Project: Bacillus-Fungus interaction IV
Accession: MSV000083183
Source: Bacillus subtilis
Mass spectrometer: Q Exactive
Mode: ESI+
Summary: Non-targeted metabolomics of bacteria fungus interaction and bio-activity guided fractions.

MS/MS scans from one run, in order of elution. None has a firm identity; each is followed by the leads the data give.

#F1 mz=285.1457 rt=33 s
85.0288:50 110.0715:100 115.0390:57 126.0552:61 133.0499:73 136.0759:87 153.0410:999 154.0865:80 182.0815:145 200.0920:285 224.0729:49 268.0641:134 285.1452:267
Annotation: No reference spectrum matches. No formula scored well. Fragments with one fitting formula: 154.0865 C8H12NO2+, 136.0759 C8H10NO+, 126.0552 C6H8NO2+, 115.0390 C5H7O3+.

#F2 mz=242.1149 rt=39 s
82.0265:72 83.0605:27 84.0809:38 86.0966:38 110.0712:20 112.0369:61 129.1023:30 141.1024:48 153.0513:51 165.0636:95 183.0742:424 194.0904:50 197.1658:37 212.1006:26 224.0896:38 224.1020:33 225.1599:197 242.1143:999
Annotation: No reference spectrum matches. No formula scored well. Fragments with one fitting formula: 86.0966 C5H12N+, 84.0809 C5H10N+, 83.0605 C4H7N2+.

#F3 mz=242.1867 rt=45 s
82.0266:48 83.0606:60[C4H7N2+] 84.0810:117[C5H10N+] 85.0399:43[C3H5N2O+] 86.0966:79[C5H12N+] 112.0758:55[C6H10NO+] 113.1075:49[C6H13N2+] 129.1023:64[C6H13N2O+] 141.1023:165[C7H13N2O+] 165.0637:80 169.0976:50[C8H13N2O2+ (loss of C4H11N)] 183.0742:317 197.1650:207[C11H21N2O+ (loss of CH3NO)] 225.1601:999[C12H21N2O2+ (loss of NH3)] 242.1865:636[C12H24N3O2+ (precursor)]
Annotation: C12H24N3O2+; most likely C12H23N3O2 as [M+H]+. No structure assigned. (p = 0.72).
Possible structures for C12H23N3O2 [M+H]+ (probability): 3-(4-aminobutyl)-6-(2-methylpropyl)piperazine-2,5-dione, CC(C)CC1NC(=O)C(CCCCN)NC1=O 40% | 3-(4-aminobutyl)-6-[(2S)-butan-2-yl]piperazine-2,5-dione, CCC(C)C1NC(=O)C(CCCCN)NC1=O (in silico) 10% | none of these 50%

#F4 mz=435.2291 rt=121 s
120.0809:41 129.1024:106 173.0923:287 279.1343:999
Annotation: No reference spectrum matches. Tentative formulas, best first: C26H31N2O4+ 0.50. Fragments with one fitting formula: 173.0923 C7H13N2O3+, 129.1024 C6H13N2O+.

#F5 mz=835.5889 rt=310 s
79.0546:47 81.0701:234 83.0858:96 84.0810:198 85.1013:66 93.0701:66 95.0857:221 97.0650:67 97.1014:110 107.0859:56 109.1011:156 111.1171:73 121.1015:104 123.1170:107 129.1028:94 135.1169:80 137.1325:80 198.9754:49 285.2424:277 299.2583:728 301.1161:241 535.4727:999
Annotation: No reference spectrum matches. No formula scored well. Fragments with one fitting formula: 137.1325 C10H17+, 135.1169 C10H15+, 129.1028 C6H13N2O+, 123.1170 C9H15+, 121.1015 C9H13+, 111.1171 C8H15+, 109.1011 C8H13+, 107.0859 C8H11+, 97.1014 C7H13+, 97.0650 C6H9O+, 95.0857 C7H11+, 93.0701 C7H9+, 85.1013 C6H13+, 84.0810 C5H10N+, 83.0858 C6H11+, 81.0701 C6H9+. Possible markers: 84.0810 (lysine or pipecolate immonium).

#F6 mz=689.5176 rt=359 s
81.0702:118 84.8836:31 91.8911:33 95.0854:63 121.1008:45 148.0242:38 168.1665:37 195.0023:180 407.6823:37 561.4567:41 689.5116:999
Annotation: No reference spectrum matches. No formula scored well. Fragments with one fitting formula: 121.1008 C9H13+, 95.0854 C7H11+, 81.0702 C6H9+.

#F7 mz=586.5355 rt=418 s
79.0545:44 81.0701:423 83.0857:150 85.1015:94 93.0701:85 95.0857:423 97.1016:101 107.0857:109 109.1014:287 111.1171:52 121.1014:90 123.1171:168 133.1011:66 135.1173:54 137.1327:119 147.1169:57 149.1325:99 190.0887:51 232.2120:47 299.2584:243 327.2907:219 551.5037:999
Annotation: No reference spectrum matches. No formula scored well. Fragments with one fitting formula: 149.1325 C11H17+, 147.1169 C11H15+, 137.1327 C10H17+, 135.1173 C10H15+, 133.1011 C10H13+, 123.1171 C9H15+, 121.1014 C9H13+, 111.1171 C8H15+, 109.1014 C8H13+, 107.0857 C8H11+, 97.1016 C7H13+, 95.0857 C7H11+, 93.0701 C7H9+, 85.1015 C6H13+, 83.0857 C6H11+, 81.0701 C6H9+.

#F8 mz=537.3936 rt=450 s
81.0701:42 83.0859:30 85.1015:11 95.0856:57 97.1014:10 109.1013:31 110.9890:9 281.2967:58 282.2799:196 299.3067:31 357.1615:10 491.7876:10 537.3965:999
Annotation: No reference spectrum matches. Tentative formulas, best first: C27H57N2O6S+ 0.82. Under C27H57N2O6S+: assigned ions: 299.3067 C18H39N2O+, 282.2799 C18H36NO+, 281.2967 C18H37N2+, 109.1013 C8H13+, 97.1014 C7H13+, 95.0856 C7H11+, 85.1015 C6H13+, 83.0859 C6H11+, 81.0701 C6H9+.

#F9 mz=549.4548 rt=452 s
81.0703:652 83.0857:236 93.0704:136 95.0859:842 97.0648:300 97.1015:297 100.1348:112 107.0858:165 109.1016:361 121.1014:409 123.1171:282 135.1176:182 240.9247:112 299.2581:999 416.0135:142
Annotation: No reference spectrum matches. Tentative formulas, best first: C34H61O5+ 0.35. Fragments with one fitting formula: 135.1176 C10H15+, 123.1171 C9H15+, 121.1014 C9H13+, 109.1016 C8H13+, 107.0858 C8H11+, 97.1015 C7H13+, 95.0859 C7H11+, 93.0704 C7H9+, 83.0857 C6H11+, 81.0703 C6H9+.
